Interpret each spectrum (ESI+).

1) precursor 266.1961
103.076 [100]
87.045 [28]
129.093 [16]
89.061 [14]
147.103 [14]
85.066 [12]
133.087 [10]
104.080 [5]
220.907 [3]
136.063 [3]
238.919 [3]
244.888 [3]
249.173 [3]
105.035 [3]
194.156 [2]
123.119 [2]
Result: C12H28NO5+; most likely C12H24O5 as [M+NH4]+. No structure assigned. Likely class: Organooxygen compounds. tR 2.9 min.
Peak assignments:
  m/z 85.066 C5H9O+
  m/z 87.045 C4H7O2+
  m/z 89.061 C4H9O2+
  m/z 103.076 C5H11O2+
  m/z 129.093 C7H13O2+
  m/z 133.087 C6H13O3+
  m/z 147.103 C7H15O3+
Structure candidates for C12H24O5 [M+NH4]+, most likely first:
  0.13 3-[2-[2-[2-(2-methoxyethoxy)ethoxy]ethoxy]ethoxy]prop-1-ene, C=CCOCCOCCOCCOCCOC
  0.87 other

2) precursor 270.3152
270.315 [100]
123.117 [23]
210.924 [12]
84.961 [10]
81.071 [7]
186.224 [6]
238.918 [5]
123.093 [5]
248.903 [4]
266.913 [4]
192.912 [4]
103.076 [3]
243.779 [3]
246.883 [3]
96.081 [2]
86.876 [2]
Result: Ion formula probably C18H40N+. A better scan would help confirm this. tR 2.9 min.

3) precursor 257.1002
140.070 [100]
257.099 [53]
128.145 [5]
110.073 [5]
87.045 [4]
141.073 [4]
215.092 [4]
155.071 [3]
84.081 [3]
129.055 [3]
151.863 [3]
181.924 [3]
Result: Ion formula probably C10H18NaO6+. Another ion of the same compound would help confirm this. Much of the strong signal is not assigned to this ion. tR 3.0 min.

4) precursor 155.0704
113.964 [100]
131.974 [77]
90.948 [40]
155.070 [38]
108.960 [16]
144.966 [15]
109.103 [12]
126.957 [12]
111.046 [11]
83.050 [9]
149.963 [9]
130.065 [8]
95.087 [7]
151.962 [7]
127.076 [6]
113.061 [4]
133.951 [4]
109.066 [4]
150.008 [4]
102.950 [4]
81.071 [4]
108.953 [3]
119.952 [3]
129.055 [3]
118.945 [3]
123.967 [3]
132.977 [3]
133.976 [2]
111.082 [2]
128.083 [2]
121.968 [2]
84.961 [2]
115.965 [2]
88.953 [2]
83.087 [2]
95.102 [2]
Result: Ion formula probably C8H11O3+. Possibly formed in the source. Much of the strong signal is not assigned to this ion. tR 3.0 min.

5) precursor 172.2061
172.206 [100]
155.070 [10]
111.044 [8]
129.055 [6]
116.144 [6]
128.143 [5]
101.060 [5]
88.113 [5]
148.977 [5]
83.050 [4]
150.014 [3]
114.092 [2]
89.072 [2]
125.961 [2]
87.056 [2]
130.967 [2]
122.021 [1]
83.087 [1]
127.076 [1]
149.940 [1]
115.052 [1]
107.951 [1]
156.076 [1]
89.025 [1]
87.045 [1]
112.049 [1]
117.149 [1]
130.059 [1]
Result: Ion formula probably C11H26N+. This spectrum alone may not be enough to confirm it. tR 3.0 min.

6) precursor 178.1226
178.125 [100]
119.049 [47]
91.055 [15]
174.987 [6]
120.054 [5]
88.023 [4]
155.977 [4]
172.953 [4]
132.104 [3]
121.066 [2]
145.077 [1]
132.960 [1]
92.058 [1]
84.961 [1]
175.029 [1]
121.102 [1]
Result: Ranked ion formulas (unconfirmed): C11H16NO+ (44% of fragment height). Top candidate: [M+H]+ of C11H15NO. If C11H16NO+: assigned ions: 121.066 C8H9O+, 119.049 C8H7O+, 91.055 C7H7+. Precursor loses C3H9N to 119.049. tR 3.0 min.

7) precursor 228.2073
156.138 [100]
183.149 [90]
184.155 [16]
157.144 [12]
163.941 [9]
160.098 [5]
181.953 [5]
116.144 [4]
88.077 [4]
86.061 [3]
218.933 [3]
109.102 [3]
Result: Ion formula probably C12H26N3O+. tR 3.0 min.
Peak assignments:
  m/z 116.144 C7H18N+
  m/z 156.138 C9H18NO+ (loss of C3H8N2)
  m/z 183.149 C10H19N2O+ (loss of C2H7N)

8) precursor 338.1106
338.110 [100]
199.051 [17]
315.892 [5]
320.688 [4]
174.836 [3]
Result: Ion formula probably C16H17N3NaO4+. tR 3.0 min.
Peak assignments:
  m/z 199.051 C11H7N2O2+
  m/z 338.110 precursor

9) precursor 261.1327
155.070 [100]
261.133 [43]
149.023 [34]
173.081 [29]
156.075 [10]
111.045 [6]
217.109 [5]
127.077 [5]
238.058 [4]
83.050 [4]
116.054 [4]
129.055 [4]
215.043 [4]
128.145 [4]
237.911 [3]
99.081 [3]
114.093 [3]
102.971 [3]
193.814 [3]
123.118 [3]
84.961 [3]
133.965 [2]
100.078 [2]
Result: Likely magnesium adduct ion: MgC12H19N3O2+. tR 3.1 min.

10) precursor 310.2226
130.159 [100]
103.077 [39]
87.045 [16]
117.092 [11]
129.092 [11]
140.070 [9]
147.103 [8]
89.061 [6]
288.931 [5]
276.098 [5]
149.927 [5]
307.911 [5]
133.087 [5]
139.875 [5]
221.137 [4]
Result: Ion formula C14H32NO6+; adduct and structure open. A better scan would help confirm this. tR 3.1 min.
Peak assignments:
  m/z 87.045 C4H7O2+
  m/z 89.061 C4H9O2+
  m/z 103.077 C5H11O2+
  m/z 117.092 C6H13O2+
  m/z 129.092 C7H13O2+
  m/z 133.087 C6H13O3+
  m/z 147.103 C7H15O3+

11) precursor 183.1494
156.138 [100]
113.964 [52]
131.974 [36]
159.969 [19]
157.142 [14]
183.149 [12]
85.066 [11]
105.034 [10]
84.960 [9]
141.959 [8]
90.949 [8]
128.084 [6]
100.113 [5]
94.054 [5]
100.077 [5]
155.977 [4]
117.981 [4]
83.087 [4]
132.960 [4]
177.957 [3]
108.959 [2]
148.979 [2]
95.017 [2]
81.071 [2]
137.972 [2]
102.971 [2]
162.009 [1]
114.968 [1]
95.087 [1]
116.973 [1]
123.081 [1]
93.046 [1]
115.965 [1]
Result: Ion formula probably C10H19N2O+. A better scan would help confirm this. tR 3.1 min.

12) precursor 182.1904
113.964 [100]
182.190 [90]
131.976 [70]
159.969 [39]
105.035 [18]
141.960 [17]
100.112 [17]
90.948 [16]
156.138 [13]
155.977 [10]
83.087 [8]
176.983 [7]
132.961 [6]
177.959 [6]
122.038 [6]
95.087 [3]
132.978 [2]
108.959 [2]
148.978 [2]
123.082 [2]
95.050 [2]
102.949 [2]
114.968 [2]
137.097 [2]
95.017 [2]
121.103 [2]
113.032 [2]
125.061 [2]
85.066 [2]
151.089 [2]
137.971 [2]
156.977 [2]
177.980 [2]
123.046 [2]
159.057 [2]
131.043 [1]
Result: Ion formula C12H24N+; adduct and structure open. Much of the strong signal is not assigned to this ion. tR 3.2 min.

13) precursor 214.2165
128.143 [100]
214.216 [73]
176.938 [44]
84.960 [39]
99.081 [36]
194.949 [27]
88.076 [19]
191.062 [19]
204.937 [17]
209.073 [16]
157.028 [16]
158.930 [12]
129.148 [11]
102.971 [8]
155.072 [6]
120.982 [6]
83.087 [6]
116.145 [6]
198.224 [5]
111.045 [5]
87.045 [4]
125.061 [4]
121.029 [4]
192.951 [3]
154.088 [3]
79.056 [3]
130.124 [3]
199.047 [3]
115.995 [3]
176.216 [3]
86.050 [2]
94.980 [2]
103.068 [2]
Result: C13H28NO+; most likely C13H27NO as [M+H]+. No structure assigned. tR 3.2 min.

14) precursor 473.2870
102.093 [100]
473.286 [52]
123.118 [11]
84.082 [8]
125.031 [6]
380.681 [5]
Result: Ion formula probably C23H41N2O8+. tR 3.2 min.
Peak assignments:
  m/z 84.082 C5H10N+
  m/z 102.093 C5H12NO+
  m/z 123.118 C9H15+
  m/z 473.286 precursor

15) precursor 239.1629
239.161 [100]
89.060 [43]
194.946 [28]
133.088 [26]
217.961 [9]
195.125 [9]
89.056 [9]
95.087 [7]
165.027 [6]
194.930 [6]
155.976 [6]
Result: Ion formula probably C14H23O3+. A better scan would help confirm this. tR 3.2 min.
Peak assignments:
  m/z 95.087 C7H11+

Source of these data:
Organism: Homo sapiens
MS platform: Q Exactive
Preparation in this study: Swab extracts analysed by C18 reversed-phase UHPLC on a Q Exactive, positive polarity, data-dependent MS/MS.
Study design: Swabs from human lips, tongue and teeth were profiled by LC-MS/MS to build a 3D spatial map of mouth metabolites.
Method: C18 RP-UHPLC, Q Exactive, positive mode
Material: mouth swab
Study: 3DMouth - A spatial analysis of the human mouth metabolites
